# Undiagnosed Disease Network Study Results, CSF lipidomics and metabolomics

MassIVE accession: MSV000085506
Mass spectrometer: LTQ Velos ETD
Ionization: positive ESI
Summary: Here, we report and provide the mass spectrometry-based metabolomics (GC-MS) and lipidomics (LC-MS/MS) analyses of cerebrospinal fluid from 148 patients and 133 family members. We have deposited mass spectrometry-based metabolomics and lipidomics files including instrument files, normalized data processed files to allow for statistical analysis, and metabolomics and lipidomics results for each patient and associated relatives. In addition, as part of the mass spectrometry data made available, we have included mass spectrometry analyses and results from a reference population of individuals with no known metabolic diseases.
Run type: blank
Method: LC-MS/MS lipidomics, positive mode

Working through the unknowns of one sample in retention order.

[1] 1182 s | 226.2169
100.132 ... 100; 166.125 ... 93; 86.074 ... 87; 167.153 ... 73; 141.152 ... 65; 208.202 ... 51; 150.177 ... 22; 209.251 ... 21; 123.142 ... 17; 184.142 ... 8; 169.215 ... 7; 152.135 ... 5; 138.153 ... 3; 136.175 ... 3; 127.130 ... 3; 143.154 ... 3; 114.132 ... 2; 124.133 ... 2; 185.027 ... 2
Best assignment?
Ion formula probably C14H28NO+. Some main peaks are unassigned, so the spectrum may be mixed.

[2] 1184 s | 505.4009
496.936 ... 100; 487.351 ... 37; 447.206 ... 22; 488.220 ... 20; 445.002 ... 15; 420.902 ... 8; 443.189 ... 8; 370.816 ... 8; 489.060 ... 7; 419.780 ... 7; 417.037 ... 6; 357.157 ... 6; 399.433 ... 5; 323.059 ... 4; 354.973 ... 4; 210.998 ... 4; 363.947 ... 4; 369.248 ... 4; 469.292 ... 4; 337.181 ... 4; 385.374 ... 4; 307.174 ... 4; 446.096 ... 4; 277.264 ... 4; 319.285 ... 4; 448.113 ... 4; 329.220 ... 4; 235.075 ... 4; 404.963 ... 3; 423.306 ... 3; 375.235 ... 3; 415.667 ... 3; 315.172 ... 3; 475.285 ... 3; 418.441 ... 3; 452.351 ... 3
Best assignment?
Ion formula probably C30H53N2O4+. A better scan would help confirm this. Some main peaks are unassigned, so the spectrum may be mixed.

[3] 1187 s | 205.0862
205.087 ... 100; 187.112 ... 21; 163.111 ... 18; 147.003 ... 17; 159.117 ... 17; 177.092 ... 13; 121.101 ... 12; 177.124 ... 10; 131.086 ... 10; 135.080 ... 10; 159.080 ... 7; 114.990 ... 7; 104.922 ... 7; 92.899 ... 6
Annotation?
Ion formula probably C12H13O3+. A better scan would help confirm this.

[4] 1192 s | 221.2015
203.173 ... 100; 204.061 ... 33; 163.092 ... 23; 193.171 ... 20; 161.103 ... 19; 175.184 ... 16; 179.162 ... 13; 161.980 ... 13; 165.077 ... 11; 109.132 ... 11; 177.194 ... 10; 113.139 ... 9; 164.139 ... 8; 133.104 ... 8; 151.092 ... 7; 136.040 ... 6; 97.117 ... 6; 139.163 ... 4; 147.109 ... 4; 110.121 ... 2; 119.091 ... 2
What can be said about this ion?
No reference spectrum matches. No confident formula. Precursor loses C2H4 to 193.171.

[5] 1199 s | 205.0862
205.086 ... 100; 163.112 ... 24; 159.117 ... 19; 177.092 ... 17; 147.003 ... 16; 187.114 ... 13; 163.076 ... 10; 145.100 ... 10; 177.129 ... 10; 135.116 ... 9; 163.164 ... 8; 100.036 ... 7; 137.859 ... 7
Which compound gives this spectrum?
Ion formula probably C12H13O3+. A better scan would help confirm this.

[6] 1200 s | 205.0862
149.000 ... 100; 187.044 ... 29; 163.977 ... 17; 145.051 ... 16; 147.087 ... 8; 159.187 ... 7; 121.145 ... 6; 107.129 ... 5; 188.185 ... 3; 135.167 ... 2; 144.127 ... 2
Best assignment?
Ion formula probably C12H13O3+. A better scan would help confirm this. Some main peaks are unassigned, so the spectrum may be mixed.

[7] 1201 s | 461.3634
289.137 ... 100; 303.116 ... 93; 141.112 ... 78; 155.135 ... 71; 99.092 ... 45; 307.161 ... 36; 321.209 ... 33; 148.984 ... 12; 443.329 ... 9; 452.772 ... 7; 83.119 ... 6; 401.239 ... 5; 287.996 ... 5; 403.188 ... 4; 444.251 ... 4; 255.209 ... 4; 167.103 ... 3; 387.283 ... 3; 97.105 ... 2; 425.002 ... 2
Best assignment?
Ion formula probably C29H49O4+. A better scan would help confirm this. Some main peaks are unassigned, so the spectrum may be mixed.

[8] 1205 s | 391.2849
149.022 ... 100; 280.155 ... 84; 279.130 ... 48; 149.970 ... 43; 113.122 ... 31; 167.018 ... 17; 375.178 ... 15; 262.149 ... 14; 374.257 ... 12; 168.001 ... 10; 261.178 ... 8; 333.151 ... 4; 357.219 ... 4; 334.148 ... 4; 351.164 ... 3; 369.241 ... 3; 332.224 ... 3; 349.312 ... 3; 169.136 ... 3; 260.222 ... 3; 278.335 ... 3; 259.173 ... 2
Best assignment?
Ion formula probably C24H39O4+. Some main peaks are unassigned, so the spectrum may be mixed.

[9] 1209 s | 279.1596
149.024 ... 100 = C8H5O3+ (loss of C8H18O); 279.158 ... 7 = C16H23O4+ (precursor)
What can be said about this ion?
Ion C16H23O4+, likely [M+H]+ of C16H22O4; structure open. Class: Benzene and substituted derivatives. (p = 0.84).
Ranked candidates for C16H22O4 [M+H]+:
Dibutyl phthalate, CCCCOC(=O)c1ccccc1C(=O)OCCCC, p=0.26
Diisobutyl phthalate, CC(C)COC(=O)c1ccccc1C(=O)OCC(C)C, p=0.06
Octyl hydrogen phthalate, CCCCCCCCOC(=O)c1ccccc1C(=O)O, p=0.06
not listed, p=0.62

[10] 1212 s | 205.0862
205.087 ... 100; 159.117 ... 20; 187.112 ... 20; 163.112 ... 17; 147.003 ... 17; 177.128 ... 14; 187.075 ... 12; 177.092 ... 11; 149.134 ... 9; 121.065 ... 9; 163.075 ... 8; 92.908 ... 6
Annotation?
Ion formula probably C12H13O3+. A better scan would help confirm this.

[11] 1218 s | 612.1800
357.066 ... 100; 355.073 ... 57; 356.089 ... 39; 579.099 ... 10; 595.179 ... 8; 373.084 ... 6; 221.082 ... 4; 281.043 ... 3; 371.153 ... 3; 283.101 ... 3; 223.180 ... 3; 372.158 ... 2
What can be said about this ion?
Likely siloxane background ion. A better scan would help confirm this. (p = 0.93)

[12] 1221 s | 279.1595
149.024 ... 100 = C8H5O3+ (loss of C8H18O); 279.156 ... 8
Annotation?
Ion C16H23O4+, likely [M+H]+ of C16H22O4; structure open. Class: Benzene and substituted derivatives. (p = 0.83).
Ranked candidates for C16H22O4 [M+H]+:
Dibutyl phthalate, CCCCOC(=O)c1ccccc1C(=O)OCCCC, p=0.26
Octyl hydrogen phthalate, CCCCCCCCOC(=O)c1ccccc1C(=O)O, p=0.05
Diisobutyl phthalate, CC(C)COC(=O)c1ccccc1C(=O)OCC(C)C, p=0.05
not listed, p=0.64

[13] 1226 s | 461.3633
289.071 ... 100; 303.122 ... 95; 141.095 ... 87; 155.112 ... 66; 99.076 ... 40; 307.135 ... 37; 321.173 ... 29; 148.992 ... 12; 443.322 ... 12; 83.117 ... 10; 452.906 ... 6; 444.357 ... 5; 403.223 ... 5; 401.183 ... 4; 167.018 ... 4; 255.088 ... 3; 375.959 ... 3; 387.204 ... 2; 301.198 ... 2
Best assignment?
The ion is C29H49O4+. A better scan would help confirm this. Some main peaks are unassigned, so the spectrum may be mixed.

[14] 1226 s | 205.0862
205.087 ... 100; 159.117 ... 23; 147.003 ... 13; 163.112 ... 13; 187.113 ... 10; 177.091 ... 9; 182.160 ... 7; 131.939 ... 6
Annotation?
The ion is C12H13O3+. A better scan would help confirm this.

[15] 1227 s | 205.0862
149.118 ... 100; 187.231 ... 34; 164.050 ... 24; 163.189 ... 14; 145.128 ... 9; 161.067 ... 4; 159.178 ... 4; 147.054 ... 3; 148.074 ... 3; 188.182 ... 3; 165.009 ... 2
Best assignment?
Ion formula probably C12H13O3+. A better scan would help confirm this. Some main peaks are unassigned, so the spectrum may be mixed.

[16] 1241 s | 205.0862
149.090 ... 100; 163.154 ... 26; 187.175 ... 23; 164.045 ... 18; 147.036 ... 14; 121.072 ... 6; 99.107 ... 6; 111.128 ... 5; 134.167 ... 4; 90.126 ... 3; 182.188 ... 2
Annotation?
Ion formula probably C12H13O3+. A better scan would help confirm this. Some main peaks are unassigned, so the spectrum may be mixed.
